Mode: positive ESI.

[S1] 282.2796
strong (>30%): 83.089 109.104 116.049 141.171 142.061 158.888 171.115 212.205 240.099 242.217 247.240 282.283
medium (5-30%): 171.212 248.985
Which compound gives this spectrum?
Low-mass fragments fit 171.212 C12H27+. No confident formula. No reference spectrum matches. It comes off at 7.5 min.

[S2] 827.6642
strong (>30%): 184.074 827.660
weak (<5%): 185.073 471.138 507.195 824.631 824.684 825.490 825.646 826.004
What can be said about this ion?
Ion formula probably C47H92N2O7P+. It comes off at 7.3 min.
Annotated peaks: 184.074: C5H15NO4P+ | 827.660: C47H92N2O7P+ precursor

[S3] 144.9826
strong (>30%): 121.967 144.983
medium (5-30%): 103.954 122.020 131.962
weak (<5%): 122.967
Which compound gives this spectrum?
Reads as inorganic or metal-containing ion. (p = 0.80). It comes off at 7.2 min.

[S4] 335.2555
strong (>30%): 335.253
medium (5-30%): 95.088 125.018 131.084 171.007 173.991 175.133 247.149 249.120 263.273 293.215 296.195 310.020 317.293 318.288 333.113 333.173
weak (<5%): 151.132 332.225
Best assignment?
Ion formula C19H36NaO3+; adduct and structure open. This ion alone may not settle the call. It comes off at 7.6 min.

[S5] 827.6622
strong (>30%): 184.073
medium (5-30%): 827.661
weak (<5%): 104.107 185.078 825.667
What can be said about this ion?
Ion formula probably C47H92N2O7P+. This ion alone may not settle the call. (p = 0.53). It comes off at 7.5 min.
Annotated peaks: 104.107: C5H14NO+ | 184.073: C5H15NO4P+ | 827.661: C47H92N2O7P+ precursor

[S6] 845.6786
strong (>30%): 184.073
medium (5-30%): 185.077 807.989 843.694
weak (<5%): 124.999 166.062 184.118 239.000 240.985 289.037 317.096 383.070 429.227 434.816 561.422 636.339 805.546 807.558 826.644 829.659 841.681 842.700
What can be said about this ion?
Ion formula probably C47H94N2O8P+. It comes off at 7.4 min.
Annotated peaks: 184.073: C5H15NO4P+

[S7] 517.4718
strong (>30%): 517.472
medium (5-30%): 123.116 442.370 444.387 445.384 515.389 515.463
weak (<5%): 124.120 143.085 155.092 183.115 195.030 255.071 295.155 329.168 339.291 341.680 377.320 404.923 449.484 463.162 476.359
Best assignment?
Low-mass fragments fit 155.092 C6H11N4O+, 123.116 C9H15+. No confident formula. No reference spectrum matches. It comes off at 7.2 min.

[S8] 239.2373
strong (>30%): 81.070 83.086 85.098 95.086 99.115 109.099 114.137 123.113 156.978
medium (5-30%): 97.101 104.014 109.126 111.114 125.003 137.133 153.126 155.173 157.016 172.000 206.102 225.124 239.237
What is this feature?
Ion formula C16H31O+; adduct and structure open. May be an in-source fragment. Much of the strong signal is not assigned to this ion. It comes off at 7.6 min.

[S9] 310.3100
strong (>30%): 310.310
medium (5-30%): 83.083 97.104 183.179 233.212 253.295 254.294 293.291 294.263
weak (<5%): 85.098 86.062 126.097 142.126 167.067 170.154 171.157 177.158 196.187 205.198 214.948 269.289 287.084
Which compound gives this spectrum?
Ion formula probably C20H40NO+. It comes off at 7.7 min.

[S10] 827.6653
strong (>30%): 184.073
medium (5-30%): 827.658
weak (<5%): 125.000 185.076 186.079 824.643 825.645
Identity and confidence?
Ion formula probably C47H92N2O7P+. It comes off at 7.4 min.
Annotated peaks: 184.073: C5H15NO4P+ | 827.658: C47H92N2O7P+ precursor

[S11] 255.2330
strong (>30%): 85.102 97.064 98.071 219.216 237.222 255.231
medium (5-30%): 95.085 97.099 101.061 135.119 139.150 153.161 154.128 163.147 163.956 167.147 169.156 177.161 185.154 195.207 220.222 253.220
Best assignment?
Likely formula C16H30O2 ([M+H]+, ion C16H31O2+). Much of the strong signal is not assigned to this ion. It comes off at 7.3 min.

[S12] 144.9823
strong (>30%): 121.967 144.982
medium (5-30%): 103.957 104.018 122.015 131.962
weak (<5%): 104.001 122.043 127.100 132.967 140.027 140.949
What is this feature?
Reads as inorganic or metal-containing ion. (p = 0.80). It comes off at 7.2 min.

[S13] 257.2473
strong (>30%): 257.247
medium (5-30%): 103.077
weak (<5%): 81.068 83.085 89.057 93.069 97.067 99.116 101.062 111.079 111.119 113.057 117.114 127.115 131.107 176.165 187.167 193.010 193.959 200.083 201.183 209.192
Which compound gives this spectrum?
Ion formula C16H33O2+; adduct and structure open. May be an in-source fragment. It comes off at 7.5 min.

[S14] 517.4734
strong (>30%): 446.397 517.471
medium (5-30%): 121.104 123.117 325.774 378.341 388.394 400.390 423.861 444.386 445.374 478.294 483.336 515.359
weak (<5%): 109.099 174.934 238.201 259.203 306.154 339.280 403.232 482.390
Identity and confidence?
Low-mass fragments fit 123.117 C9H15+. Tentative formulas, best first: C33H61N2O2+ 0.15. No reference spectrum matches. It comes off at 7.4 min.

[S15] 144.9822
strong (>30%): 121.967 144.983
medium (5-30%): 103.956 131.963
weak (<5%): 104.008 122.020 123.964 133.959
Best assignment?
Ion formula probably C2H7ClO3P+. A better scan would help confirm this. Much of the strong signal is not assigned to this ion. It comes off at 7.3 min.

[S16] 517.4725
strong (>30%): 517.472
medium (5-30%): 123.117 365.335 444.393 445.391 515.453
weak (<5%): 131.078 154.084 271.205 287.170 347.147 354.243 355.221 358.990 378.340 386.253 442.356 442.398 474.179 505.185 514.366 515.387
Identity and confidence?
Low-mass fragments fit 123.117 C9H15+. Tentative formulas, best first: C33H61N2O2+ 0.14. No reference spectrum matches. It comes off at 7.3 min.

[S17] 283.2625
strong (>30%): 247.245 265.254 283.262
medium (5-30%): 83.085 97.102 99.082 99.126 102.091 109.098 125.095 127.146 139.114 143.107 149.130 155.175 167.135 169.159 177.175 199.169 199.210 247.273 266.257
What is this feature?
Ion formula C18H35O2+; adduct and structure open. It comes off at 7.6 min.

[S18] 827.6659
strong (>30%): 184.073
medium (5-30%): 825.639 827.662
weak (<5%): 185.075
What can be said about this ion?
Ion formula probably C47H92N2O7P+. It comes off at 7.4 min.
Annotated peaks: 184.073: C5H15NO4P+ | 827.662: C47H92N2O7P+ precursor

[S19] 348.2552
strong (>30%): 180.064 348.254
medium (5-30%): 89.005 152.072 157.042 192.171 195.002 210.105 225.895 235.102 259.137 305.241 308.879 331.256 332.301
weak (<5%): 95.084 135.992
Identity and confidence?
Ion formula probably C21H34NO3+. A better scan would help confirm this. It comes off at 7.4 min.

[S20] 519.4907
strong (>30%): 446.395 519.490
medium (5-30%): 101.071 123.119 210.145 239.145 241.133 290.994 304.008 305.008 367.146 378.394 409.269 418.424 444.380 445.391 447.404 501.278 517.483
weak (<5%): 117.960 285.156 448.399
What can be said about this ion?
Ion formula probably C33H63N2O2+. A better scan would help confirm this. It comes off at 7.6 min.

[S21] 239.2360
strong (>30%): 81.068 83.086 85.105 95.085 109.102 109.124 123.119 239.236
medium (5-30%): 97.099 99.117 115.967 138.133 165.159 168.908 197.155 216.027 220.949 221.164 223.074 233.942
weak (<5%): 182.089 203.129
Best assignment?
Ion formula probably C16H31O+. May be an in-source fragment. Much of the strong signal is not assigned to this ion. It comes off at 7.5 min.

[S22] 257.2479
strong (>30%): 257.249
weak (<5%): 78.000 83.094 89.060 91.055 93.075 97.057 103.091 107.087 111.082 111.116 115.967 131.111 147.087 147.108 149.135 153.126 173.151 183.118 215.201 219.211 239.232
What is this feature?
Ion formula probably C16H33O2+. May be an in-source fragment. It comes off at 7.6 min.

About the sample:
Source: Homo sapiens
MS platform: maXis
Study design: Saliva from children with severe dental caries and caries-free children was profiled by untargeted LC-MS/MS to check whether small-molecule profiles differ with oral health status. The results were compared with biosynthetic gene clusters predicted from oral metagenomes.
Method: C18 reverse phase, ESI positive, maXis
Material: saliva
Extract: methanol-water (4:1)
Study: Children Saliva
